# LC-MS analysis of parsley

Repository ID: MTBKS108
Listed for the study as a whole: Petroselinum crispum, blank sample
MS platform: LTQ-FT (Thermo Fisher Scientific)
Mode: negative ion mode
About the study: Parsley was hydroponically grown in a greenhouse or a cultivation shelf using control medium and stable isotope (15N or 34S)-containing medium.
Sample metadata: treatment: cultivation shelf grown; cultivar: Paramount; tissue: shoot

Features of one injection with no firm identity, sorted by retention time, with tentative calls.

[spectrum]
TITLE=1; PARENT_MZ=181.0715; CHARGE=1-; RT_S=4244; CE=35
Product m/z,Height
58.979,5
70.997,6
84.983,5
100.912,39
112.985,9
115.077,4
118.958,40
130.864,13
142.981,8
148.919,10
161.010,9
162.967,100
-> Tentative composition C6H13O6-. Some main peaks are unassigned, so the spectrum may be mixed.

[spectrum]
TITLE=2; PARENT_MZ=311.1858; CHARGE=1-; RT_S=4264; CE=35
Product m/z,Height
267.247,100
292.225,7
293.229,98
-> Tentative composition C17H27O5-. Some main peaks are unassigned, so the spectrum may be mixed.

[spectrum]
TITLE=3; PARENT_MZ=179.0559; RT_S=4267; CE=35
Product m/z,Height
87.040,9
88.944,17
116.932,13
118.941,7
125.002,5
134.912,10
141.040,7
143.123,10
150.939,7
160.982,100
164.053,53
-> Tentative composition C6H11O6-. Some main peaks are unassigned, so the spectrum may be mixed.

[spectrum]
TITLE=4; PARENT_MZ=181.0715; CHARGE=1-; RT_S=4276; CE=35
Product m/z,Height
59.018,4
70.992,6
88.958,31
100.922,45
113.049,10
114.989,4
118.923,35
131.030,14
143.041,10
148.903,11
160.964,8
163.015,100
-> Tentative composition C6H13O6-. A better scan would help confirm this. Some main peaks are unassigned, so the spectrum may be mixed.

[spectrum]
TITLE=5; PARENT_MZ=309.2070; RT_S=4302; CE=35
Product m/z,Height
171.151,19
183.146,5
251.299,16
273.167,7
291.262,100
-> Tentative composition C18H29O4-. Some main peaks are unassigned, so the spectrum may be mixed.

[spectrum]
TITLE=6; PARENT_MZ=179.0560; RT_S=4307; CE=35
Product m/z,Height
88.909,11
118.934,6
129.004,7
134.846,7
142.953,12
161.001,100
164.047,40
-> Tentative composition C6H11O6-. Some main peaks are unassigned, so the spectrum may be mixed.

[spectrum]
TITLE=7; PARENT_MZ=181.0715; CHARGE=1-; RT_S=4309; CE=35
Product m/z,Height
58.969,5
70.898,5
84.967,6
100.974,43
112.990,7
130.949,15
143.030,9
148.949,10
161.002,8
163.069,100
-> Tentative composition C6H13O6-. Some main peaks are unassigned, so the spectrum may be mixed. The spectrum may be mixed.

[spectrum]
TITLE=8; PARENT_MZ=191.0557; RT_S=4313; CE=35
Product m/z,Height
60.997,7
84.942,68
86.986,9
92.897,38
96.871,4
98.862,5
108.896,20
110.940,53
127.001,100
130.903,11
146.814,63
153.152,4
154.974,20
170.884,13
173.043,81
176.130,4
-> Tentative composition C7H11O6-. Some main peaks are unassigned, so the spectrum may be mixed.

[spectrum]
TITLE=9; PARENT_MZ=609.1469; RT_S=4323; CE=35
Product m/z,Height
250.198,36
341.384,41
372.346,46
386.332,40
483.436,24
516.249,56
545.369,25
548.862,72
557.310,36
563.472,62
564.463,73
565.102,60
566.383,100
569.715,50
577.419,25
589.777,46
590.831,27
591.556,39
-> Tentative composition C27H29O16-. Some main peaks are unassigned, so the spectrum may be mixed.

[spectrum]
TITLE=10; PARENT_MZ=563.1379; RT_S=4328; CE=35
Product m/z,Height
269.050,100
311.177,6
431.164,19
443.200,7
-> Tentative composition C26H27O14-. A better scan would help confirm this. The spectrum may be mixed.

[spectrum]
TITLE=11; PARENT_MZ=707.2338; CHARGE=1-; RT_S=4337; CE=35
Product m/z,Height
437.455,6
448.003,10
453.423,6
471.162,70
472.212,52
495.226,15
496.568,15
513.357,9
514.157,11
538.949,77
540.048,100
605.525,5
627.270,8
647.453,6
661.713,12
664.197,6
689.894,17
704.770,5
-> Tentative composition C37H39O14-. Some main peaks are unassigned, so the spectrum may be mixed.

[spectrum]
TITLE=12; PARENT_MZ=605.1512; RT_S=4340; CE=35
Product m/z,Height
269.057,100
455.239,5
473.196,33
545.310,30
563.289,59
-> Tentative composition C28H29O15-. A better scan would help confirm this. Some main peaks are unassigned, so the spectrum may be mixed.

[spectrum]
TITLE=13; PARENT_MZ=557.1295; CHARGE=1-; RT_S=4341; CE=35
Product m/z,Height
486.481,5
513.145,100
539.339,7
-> Formula candidates: C20H30O16P- (49% of fragment height).

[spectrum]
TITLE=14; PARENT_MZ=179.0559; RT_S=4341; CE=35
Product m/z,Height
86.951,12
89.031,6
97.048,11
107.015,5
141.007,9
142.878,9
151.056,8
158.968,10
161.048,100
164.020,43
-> C6H11O6-; most likely C6H12O6 as [M-H]-. No structure assigned.

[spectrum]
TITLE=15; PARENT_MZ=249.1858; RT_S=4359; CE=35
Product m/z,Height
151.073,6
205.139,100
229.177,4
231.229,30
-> Tentative composition C16H25O2-. Some main peaks are unassigned, so the spectrum may be mixed.

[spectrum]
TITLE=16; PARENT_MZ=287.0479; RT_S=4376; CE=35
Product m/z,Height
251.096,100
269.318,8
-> Tentative composition C16H12ClO3-. Another ion of the same compound would help confirm this. Some main peaks are unassigned, so the spectrum may be mixed.

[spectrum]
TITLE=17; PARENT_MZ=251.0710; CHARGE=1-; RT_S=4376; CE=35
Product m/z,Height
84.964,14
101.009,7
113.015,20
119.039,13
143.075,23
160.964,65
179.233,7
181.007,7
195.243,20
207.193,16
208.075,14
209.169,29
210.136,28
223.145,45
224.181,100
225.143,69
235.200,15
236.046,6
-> Tentative composition C16H11O3-. A better scan would help confirm this. Some main peaks are unassigned, so the spectrum may be mixed.

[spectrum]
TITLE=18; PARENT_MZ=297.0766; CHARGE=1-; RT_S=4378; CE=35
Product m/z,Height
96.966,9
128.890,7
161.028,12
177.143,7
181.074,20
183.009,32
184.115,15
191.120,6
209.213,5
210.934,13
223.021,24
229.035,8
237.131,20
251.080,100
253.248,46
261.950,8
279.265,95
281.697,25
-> Tentative composition C17H13O5-. Another ion of the same compound would help confirm this. Some main peaks are unassigned, so the spectrum may be mixed.

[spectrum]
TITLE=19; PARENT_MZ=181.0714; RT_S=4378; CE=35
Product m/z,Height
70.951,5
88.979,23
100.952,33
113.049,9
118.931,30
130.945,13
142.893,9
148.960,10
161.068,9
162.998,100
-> Tentative composition C6H13O6-. A better scan would help confirm this. Some main peaks are unassigned, so the spectrum may be mixed.

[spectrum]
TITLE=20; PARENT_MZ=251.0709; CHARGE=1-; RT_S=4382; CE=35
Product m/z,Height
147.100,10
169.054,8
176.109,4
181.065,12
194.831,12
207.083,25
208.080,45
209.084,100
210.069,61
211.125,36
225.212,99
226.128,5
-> Tentative composition C16H11O3-. A better scan would help confirm this. Some main peaks are unassigned, so the spectrum may be mixed.

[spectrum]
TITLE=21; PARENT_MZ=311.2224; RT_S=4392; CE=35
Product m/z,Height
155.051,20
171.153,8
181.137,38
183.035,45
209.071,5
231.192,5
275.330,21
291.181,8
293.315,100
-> Tentative composition C18H31O4-. Some main peaks are unassigned, so the spectrum may be mixed.

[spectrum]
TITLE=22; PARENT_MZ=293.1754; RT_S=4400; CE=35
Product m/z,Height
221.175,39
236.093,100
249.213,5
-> Ion formula C17H25O4-; adduct and structure open. Some main peaks are unassigned, so the spectrum may be mixed.

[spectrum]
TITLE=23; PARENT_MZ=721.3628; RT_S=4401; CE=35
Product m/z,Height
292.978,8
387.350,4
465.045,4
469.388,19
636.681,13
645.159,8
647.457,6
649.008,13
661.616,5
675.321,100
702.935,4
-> Mass differences fit C2H6O to 675.321. Formula candidates: C34H57O16- (35% of fragment height).

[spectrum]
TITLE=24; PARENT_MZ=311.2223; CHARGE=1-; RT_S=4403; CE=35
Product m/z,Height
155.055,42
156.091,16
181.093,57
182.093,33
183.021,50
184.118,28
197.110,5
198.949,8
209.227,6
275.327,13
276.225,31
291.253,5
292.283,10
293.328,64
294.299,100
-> Tentative composition C18H31O4-. Some main peaks are unassigned, so the spectrum may be mixed.

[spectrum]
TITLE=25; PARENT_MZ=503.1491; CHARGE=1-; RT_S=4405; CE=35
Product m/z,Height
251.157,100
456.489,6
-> Formula candidates: C25H28O9P- (35% of fragment height).
